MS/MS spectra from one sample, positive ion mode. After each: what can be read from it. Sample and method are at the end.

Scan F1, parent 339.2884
Large (>30%) | 69.0698 [C5H9+] / 81.0697 [C6H9+] / 83.0853 [C6H11+] / 95.0853 [C7H11+] / 97.1010 [C7H13+] / 298.3098 / 339.2884 [precursor]
Medium (10-30%) | 57.0700 [C4H9+] / 67.0542 [C5H7+] / 109.1010 [C8H13+]
Interpretation: Ion formula C21H39O3+; adduct and structure open. Class: Glycerolipids. Elutes at 8.9 min.

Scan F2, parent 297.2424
Large (>30%) | 71.0855 [C5H11+] / 81.0697 [C6H9+] / 95.0853 [C7H11+] / 99.0802 [C6H11O+] / 109.1011 [C8H13+] / 256.2628 / 279.2314 [C18H31O2+ loss of H2O]
Medium (10-30%) | 67.0542 [C5H7+] / 97.1010 [C7H13+] / 208.0963
Interpretation: Ion formula C18H33O3+; adduct and structure open. Elutes at 8.9 min.

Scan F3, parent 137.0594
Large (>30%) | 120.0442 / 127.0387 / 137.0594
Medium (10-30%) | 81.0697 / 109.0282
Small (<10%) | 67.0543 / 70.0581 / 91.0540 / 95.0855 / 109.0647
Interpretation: Ion formula C8H9O2+; adduct and structure open. Elutes at 8.9 min.

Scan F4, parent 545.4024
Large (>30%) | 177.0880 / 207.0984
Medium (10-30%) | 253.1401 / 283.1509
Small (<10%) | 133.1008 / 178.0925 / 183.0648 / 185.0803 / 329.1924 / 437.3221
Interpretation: No annotation. Elutes at 8.9 min.

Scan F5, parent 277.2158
Large (>30%) | 67.0542 [C5H7+] / 81.0697 [C6H9+] / 95.0853 [C7H11+] / 109.1010 [C8H13+] / 140.0339 / 141.0375 / 154.0495 / 208.0963
Medium (10-30%) | 97.1010 [C7H13+] / 123.1165 [C9H15+]
Interpretation: Ion formula C18H29O2+; adduct and structure open. This scan alone may not settle the call. Elutes at 8.9 min.

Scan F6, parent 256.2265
Large (>30%) | 69.0698 [C5H9+] / 71.0491 [C4H7O+] / 81.0697 [C6H9+] / 95.0853 [C7H11+] / 97.1010 [C7H13+] / 109.1009 [C8H13+] / 195.0648 / 197.0802 / 211.0755 / 229.0854
Interpretation: Ion formula probably C15H30NO2+. Elutes at 8.9 min.

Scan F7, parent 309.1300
Large (>30%) | 309.1299 [precursor]
Small (<10%) | 57.0700 [C4H9+] / 69.0698 [C5H9+] / 71.0853 [C5H11+] / 81.0696 [C6H9+] / 83.0854 [C6H11+] / 95.0853 [C7H11+] / 97.1009 [C7H13+] / 98.0598 / 109.1010 [C8H13+]
Interpretation: Ion C14H22NaO6+, likely [M+Na]+ of C14H22O6; structure open. Elutes at 8.9 min.

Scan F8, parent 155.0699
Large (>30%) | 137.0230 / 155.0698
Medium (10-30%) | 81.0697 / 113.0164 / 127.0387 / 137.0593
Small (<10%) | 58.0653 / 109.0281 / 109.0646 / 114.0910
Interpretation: Ion C8H11O3+, likely [M+H]+ of C8H10O3; structure open. Elutes at 8.9 min.

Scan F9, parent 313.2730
Large (>30%) | 57.0701 [C4H9+] / 71.0854 [C5H11+] / 85.1010 [C6H13+] / 95.0853 [C7H11+] / 273.0749 / 313.2729 [precursor]
Medium (10-30%) | 57.0337 [C3H5O+] / 81.0697 [C6H9+] / 83.0854 [C6H11+] / 109.1009 [C8H13+]
Interpretation: Probably MG 16:0, C19H38O4, as [M+H-H2O]+. Elutes at 8.9 min.

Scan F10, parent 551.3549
Large (>30%) | 551.3543 [precursor]
Medium (10-30%) | 57.0700 [C4H9+] / 185.0804 [C9H13O4+]
Small (<10%) | 71.0854 [C5H11+] / 81.0697 [C6H9+] / 85.1011 [C6H13+] / 87.0438 [C4H7O2+] / 95.0853 [C7H11+] / 109.1008 [C8H13+] / 495.2907 [C25H44NaO8+ loss of C4H8]
Interpretation: Ion C29H52NaO8+, likely [M+Na]+ of C29H52O8; structure open. This scan alone may not settle the call. Elutes at 8.9 min.
Structure candidates for C29H52O8 [M+Na]+, most likely first: CCCCCCC(C)(C)c1ccc(OCCOCCOCCOCCOCCOCCOCCO)cc1 13%; something else 87%

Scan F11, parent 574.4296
Large (>30%) | 57.0700 [C4H9+] / 67.0542 [C5H7+] / 69.0698 [C5H9+] / 71.0854 [C5H11+] / 81.0697 [C6H9+] / 83.0853 [C6H11+] / 85.1009 [C6H13+] / 95.0853 [C7H11+] / 109.1009 [C8H13+] / 177.0885
Interpretation: Ion formula probably C31H60NO8+. This ion alone may not settle the call. Elutes at 9.0 min.

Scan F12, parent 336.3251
Large (>30%) | 69.0698 [C5H9+] / 81.0697 [C6H9+] / 83.0853 [C6H11+] / 95.0853 [C7H11+] / 97.1010 [C7H13+] / 109.1009 [C8H13+] / 229.9588 / 313.0684 / 319.2985 [C22H39O+ loss of NH3] / 336.3248 [precursor]
Interpretation: Ion formula C22H42NO+; adduct and structure open. Elutes at 9.0 min.

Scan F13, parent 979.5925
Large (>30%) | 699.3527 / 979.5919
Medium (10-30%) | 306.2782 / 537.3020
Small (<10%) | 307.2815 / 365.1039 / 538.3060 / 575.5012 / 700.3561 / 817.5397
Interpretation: Neutral losses: C6H10O5 to 817.5397. Elutes at 9.0 min.

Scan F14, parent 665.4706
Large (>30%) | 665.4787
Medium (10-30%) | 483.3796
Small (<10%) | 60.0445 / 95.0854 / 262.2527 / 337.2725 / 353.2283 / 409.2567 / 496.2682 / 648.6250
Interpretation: Low-mass fragments fit 95.0854 C7H11+, 60.0445 C2H6NO+. Ranked ion formulas (unconfirmed): C37H65N2O8+ (score 0.09, explains 78%). Elutes at 9.0 min.

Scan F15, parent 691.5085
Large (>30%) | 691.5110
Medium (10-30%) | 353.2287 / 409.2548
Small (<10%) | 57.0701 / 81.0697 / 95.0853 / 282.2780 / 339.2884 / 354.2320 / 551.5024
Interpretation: Low-mass fragments fit 95.0853 C7H11+, 81.0697 C6H9+, 57.0701 C4H9+. Ranked ion formulas (unconfirmed): C36H71N2O10+ (score 0.39, explains 91%); C39H72NaO8+ (score 0.14, explains 94%). Elutes at 9.0 min.

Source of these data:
Organism or sample type: Alternaria
Instrument: Q Exactive
Preparation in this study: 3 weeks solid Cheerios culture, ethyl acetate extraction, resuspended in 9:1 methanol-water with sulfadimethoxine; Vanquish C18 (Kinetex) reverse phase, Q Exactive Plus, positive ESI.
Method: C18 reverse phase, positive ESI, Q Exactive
Extract: ethyl acetate
Material: fungal culture extract
Time: 3 weeks
Data set: Chemical and Genetic Fungal Diversity
